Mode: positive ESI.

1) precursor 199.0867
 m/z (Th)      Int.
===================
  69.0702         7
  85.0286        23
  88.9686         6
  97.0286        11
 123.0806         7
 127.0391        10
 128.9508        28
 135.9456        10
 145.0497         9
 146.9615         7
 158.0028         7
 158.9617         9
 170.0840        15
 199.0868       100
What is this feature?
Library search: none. No confident formula. Small ions: 123.0806 C8H11O+, 69.0702 C5H9+. Retention time: 126 s.

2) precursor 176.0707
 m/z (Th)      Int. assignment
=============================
  80.0497        72 C5H6N+ (loss of C5H4O2)
  81.0338        39 C5H5O+ (loss of C5H5NO)
 106.9920        15
 108.0444        15 C6H6NO+ (loss of C4H4O)
 109.0285        12 C6H5O2+ (loss of C4H5N)
 111.0442        18 C6H7O2+ (loss of C4H3N)
 125.0026        26
 128.9508        36
 135.9456        20
 146.9613        12
 148.0759        33 C9H10NO+ (loss of CO)
 149.0235        24
 158.0030        15
 176.0707       100 C10H10NO2+ precursor
Best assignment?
Tentative composition C10H10NO2+. Estimated probability 0.64. Retention time: 121 s.

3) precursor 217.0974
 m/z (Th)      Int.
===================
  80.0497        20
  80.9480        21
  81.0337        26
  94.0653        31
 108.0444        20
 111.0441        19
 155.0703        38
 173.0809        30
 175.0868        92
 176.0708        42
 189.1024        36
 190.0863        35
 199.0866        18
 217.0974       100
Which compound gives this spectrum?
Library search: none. No confident formula. Mass differences fit H2O to 199.0866, HCN to 190.0863, CO to 189.1024, C2H2O to 175.0868. Small ions: 111.0441 C6H7O2+, 108.0444 C6H6NO+, 94.0653 C6H8N+, 81.0337 C5H5O+, 80.0497 C5H6N+. Retention time: 125 s.

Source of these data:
Instrument: Q Exactive
Sample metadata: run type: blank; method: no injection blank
Tags: Human milk, Breastmilk
